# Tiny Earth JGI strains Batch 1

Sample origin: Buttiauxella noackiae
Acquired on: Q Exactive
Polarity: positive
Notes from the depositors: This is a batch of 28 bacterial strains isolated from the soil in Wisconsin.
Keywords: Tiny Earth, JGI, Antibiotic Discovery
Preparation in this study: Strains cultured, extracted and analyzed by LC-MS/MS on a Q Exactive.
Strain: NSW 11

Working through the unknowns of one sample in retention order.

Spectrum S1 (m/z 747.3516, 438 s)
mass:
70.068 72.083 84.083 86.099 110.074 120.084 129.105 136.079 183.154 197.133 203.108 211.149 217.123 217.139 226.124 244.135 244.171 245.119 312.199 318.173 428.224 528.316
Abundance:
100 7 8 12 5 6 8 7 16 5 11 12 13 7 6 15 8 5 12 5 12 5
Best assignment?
Tentative composition C34H51N8O9S+. Another ion of the same compound would help confirm this. Much of the strong signal is not assigned to this ion.

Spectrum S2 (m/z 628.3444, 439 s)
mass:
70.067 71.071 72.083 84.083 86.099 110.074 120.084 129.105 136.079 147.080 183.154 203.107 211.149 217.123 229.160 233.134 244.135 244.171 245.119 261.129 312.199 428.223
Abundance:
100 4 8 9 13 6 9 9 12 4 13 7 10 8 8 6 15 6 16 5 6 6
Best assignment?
Tentative composition C31H46N7O7+. This spectrum alone may not be enough to confirm it. Much of the strong signal is not assigned to this ion.

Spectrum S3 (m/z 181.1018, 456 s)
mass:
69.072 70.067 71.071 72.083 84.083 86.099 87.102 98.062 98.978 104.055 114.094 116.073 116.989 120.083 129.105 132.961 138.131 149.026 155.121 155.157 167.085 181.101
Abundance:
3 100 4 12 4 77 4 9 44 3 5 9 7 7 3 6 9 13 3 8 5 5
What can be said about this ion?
Tentative composition C14H13+. Possibly formed in the source. Much of the strong signal is not assigned to this ion.

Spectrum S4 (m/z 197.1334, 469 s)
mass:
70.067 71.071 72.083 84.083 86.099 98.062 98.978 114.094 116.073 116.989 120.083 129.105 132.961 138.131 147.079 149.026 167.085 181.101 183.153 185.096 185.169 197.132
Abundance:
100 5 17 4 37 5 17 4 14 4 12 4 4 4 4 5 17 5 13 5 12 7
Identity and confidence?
Tentative composition C15H17+. Possibly formed in the source. Much of the strong signal is not assigned to this ion.

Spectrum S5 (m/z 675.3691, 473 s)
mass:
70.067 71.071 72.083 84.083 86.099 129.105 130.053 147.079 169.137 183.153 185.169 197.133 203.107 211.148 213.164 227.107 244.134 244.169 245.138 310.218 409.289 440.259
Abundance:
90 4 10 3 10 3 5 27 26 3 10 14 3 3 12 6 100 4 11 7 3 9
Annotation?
Tentative composition C28H51N8O11+. Estimated probability 0.57.
Peaks:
- 310.218: C21H28NO+
- 244.134: C15H18NO2+
- 227.107: C15H15O2+
- 213.164: C16H21+
- 197.133: C15H17+
- 147.079: C8H9N3+•

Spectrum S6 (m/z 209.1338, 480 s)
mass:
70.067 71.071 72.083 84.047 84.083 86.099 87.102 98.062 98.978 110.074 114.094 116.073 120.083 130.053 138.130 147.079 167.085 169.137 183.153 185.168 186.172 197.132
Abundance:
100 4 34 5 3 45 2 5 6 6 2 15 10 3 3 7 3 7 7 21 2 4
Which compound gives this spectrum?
Tentative composition C16H17+. Possibly formed in the source. Much of the strong signal is not assigned to this ion.

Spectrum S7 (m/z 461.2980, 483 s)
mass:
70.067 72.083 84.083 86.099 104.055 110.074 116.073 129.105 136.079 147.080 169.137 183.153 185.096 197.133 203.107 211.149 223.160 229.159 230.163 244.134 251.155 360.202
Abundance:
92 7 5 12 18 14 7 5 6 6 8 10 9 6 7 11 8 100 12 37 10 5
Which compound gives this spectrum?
Tentative composition C21H41N4O7+. Another ion of the same compound would help confirm this. Estimated probability 0.86.
Peaks:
- 251.155: C17H19N2+
- 244.134: C15H18NO2+
- 211.149: C16H19+
- 203.107: C13H15O2+
- 197.133: C15H17+
- 185.096: C13H13O+

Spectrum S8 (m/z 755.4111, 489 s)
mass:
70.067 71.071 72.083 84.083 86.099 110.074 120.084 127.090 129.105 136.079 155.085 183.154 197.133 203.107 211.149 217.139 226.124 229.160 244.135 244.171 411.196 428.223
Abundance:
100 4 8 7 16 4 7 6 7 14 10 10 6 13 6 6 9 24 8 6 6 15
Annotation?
Tentative composition C35H56N8NaO9+. Another ion of the same compound would help confirm this. Much of the strong signal is not assigned to this ion.

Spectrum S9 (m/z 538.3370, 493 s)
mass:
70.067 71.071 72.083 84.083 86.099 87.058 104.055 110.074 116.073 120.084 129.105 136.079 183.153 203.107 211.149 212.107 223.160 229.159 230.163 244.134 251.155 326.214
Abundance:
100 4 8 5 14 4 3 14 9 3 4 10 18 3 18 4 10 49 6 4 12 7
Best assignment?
Tentative composition C25H44N7O6+. This spectrum alone may not be enough to confirm it. Much of the strong signal is not assigned to this ion.

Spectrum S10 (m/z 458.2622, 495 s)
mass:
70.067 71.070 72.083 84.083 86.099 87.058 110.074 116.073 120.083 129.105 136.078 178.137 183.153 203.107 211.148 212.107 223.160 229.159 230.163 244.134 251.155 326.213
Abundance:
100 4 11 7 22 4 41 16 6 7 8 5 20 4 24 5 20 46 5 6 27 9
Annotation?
The ion is C20H36N5O7+. Another ion of the same compound would help confirm this. Much of the strong signal is not assigned to this ion.

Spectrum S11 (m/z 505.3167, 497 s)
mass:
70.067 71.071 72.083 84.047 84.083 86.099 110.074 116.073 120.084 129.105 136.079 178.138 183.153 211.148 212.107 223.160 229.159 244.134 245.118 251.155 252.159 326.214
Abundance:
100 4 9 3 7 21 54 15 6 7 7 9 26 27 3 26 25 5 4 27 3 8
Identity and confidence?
Tentative composition C29H45O7+. This spectrum alone may not be enough to confirm it. Much of the strong signal is not assigned to this ion.

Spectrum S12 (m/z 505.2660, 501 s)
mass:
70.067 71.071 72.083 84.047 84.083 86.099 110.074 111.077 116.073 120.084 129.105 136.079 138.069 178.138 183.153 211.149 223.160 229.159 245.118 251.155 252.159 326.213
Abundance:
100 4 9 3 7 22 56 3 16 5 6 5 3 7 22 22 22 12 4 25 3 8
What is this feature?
Tentative composition C25H37N4O7+. This spectrum alone may not be enough to confirm it. Much of the strong signal is not assigned to this ion.

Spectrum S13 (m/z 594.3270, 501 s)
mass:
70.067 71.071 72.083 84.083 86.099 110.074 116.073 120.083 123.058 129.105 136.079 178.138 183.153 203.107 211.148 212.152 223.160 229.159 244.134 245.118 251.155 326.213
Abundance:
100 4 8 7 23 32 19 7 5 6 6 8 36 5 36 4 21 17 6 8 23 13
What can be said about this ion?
The ion is C30H45N5NaO6+. Another ion of the same compound would help confirm this. Much of the strong signal is not assigned to this ion.

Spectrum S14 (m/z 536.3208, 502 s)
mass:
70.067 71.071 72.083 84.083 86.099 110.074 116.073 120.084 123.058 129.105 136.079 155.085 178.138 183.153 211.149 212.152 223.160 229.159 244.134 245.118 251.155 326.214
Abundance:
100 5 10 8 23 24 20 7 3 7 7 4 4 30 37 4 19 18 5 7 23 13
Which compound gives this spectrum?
Ion C25H42N7O6+, likely [M+H]+ of C25H41N7O6; structure open. Much of the strong signal is not assigned to this ion.

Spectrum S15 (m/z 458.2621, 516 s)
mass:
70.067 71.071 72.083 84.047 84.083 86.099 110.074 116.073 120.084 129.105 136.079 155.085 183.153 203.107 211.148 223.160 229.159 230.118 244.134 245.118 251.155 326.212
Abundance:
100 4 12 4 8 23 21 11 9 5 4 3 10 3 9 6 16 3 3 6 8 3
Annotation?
The ion is C20H36N5O7+. Another ion of the same compound would help confirm this. Much of the strong signal is not assigned to this ion.

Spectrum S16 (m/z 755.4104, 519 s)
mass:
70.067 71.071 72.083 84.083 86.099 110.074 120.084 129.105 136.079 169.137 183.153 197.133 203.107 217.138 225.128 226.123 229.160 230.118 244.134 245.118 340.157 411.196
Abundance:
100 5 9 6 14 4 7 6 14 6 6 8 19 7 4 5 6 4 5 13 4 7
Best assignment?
Tentative composition C35H56N8NaO9+. Another ion of the same compound would help confirm this. Much of the strong signal is not assigned to this ion.

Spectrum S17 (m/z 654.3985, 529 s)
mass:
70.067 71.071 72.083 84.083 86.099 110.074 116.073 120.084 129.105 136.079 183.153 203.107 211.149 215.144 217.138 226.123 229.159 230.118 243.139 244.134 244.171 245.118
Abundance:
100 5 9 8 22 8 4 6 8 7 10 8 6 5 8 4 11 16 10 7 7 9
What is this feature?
Tentative composition C34H52N7O6+. Much of the strong signal is not assigned to this ion.

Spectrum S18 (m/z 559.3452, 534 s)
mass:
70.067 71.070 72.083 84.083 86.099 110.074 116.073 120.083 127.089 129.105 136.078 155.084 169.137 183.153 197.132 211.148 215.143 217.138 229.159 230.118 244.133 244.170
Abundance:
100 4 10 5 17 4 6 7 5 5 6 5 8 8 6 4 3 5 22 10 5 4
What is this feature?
Tentative composition C25H47N6O8+. This spectrum alone may not be enough to confirm it. Much of the strong signal is not assigned to this ion.

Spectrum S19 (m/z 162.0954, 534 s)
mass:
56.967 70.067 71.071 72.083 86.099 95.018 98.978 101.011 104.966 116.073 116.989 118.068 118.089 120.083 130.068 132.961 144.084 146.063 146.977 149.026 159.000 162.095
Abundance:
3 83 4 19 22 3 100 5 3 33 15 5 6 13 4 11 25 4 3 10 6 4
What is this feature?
Tentative composition C7H16NOS+. This spectrum alone may not be enough to confirm it. Much of the strong signal is not assigned to this ion.

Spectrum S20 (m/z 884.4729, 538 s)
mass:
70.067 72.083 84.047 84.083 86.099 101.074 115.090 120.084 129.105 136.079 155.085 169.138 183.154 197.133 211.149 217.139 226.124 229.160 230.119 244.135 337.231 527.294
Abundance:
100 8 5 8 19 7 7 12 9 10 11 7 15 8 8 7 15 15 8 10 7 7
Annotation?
Tentative composition C39H66N9O14+. This spectrum alone may not be enough to confirm it. Much of the strong signal is not assigned to this ion.

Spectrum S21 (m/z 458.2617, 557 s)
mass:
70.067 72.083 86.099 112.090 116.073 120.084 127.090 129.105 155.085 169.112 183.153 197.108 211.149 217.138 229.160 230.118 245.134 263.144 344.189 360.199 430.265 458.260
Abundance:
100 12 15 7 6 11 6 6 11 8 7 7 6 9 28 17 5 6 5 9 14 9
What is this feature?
Tentative composition C20H36N5O7+. Another ion of the same compound would help confirm this. Much of the strong signal is not assigned to this ion.

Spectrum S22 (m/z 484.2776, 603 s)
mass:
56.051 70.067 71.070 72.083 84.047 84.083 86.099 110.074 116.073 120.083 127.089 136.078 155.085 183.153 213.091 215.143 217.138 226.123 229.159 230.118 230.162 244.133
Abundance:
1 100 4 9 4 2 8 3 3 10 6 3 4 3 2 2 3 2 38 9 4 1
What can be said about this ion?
Tentative composition C22H38N5O7+. Much of the strong signal is not assigned to this ion.
